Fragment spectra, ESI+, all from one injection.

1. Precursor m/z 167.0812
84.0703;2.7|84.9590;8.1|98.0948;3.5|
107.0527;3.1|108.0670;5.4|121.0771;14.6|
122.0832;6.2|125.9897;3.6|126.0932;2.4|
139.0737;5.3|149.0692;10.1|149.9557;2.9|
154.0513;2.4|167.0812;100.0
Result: Ion formula C8H11N2O2+; adduct and structure open. A better scan would help confirm this. It comes off at 85 s.

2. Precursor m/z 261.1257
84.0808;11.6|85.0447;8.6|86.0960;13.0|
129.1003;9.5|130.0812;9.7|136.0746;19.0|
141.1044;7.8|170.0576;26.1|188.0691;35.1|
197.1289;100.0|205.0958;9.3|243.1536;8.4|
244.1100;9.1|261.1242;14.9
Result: Ion C11H21N2O3S+, likely [M+H]+ of C11H20N2O3S; structure open. A better scan would help confirm this. Confidence 0.80. It comes off at 82 s.
Annotated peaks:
  84.0808 C5H10N+
  86.0960 C5H12N+
  136.0746 C8H10NO+
  197.1289 C10H17N2O2+ (loss of CH4OS)
  261.1242 C11H21N2O3S+ (precursor)

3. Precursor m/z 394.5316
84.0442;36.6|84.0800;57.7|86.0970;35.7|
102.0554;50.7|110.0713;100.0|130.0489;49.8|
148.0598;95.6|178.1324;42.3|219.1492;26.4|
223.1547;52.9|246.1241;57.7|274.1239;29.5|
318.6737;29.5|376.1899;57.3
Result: By mass alone: 102.0554 C4H8NO2+, 86.0970 C5H12N+, 84.0800 C5H10N+, 84.0442 C4H6NO+. No confident formula. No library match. It comes off at 84 s.

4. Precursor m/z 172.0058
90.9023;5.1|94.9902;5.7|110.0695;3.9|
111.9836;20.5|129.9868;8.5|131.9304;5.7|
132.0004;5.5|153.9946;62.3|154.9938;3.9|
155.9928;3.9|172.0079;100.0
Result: Mass differences fit H2O to 153.9946, C2H4O2 to 111.9836. Candidate ion formulas, none certain: C6H6NO3S+ 0.77. If right, neutral C6H5NO3S, [M+H]+. Assuming C6H6NO3S+: main product ions: 153.9946 C6H4NO2S+, 111.9836 C4H2NOS+. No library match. It comes off at 79 s.

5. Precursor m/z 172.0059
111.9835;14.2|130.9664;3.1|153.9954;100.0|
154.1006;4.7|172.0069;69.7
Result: Ion C6H6NO3S+, likely [M+H]+ of C6H5NO3S; structure open. A better scan would help confirm this. Confidence 0.91. It comes off at 80 s.
Candidates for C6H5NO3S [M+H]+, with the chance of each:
  2-acetyl-1,3-thiazole-4-carboxylic acid, CC(=O)c1nc(C(=O)O)cs1: 33%
  other: 67%
Annotated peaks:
  153.9954 C6H4NO2S+ (loss of H2O)
  172.0069 C6H6NO3S+ (precursor)

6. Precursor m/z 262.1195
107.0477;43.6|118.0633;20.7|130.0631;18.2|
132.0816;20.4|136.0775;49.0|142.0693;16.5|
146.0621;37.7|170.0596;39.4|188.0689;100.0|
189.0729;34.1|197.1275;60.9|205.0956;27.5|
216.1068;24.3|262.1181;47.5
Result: Tentatively Glycyl-tryptophan, NCC(=O)NC(Cc1c[nH]c2ccccc12)C(=O)O or a related isomer (C13H15N3O3, [M+H]+). Confidence 0.63. It comes off at 84 s.
Candidates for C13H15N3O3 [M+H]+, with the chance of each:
  Glycyl-tryptophan, NCC(=O)NC(Cc1c[nH]c2ccccc12)C(=O)O: 63%
  other: 37%
Annotated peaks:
  132.0816 C9H10N+
  170.0596 C11H8NO+ (loss of C2H8N2O2)
  188.0689 C11H10NO2+ (loss of C2H6N2O)
  205.0956 C11H13N2O2+ (loss of C2H3NO)
  262.1181 C13H16N3O3+ (precursor)

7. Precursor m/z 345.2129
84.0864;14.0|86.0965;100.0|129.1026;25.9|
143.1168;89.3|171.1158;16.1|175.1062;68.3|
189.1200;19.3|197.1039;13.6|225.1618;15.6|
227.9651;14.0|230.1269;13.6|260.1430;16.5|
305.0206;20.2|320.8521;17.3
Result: Best ion formula, uncertain: C15H29N4O5+. Confidence 0.57. It comes off at 79 s.
Annotated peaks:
  86.0965 C5H12N+
  129.1026 C6H13N2O+
  143.1168 C7H15N2O+
  171.1158 C13H15+
  175.1062 C7H15N2O3+
  230.1269 C13H16N3O+

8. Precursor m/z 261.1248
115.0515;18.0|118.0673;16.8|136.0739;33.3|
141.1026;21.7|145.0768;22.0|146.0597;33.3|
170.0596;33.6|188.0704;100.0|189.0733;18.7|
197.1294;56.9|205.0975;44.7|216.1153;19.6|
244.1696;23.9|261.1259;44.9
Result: Tentatively cyclo(tyrosyl-prolyl), O=C1NC(Cc2ccc(O)cc2)C(=O)N2CCCC12 or a related isomer (C14H16N2O3, [M+H]+). A better scan would help confirm this. Confidence 0.68. It comes off at 83 s.
Candidates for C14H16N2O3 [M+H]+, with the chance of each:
  cyclo(tyrosyl-prolyl), O=C1NC(Cc2ccc(O)cc2)C(=O)N2CCCC12: 68%
  other: 32%
Annotated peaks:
  141.1026 C7H13N2O+
  145.0768 C9H9N2+
  146.0597 C9H8NO+
  170.0596 C11H8NO+ (loss of C3H9NO2)
  188.0704 C11H10NO2+ (loss of C3H7NO)
  205.0975 C11H13N2O2+ (loss of C3H4O)

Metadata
Species named by the depositors: Homo sapiens
MS platform: maXis
Setting: aerobic
Strain: Enterococcus faecalis R712
Extract: SPE, 100% methanol elution
Medium: reinforced clostridial medium
Method: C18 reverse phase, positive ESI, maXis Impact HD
Material: culture supernatant
Data set: HMP cultures full set
Keywords: bacteria, cultures, gut
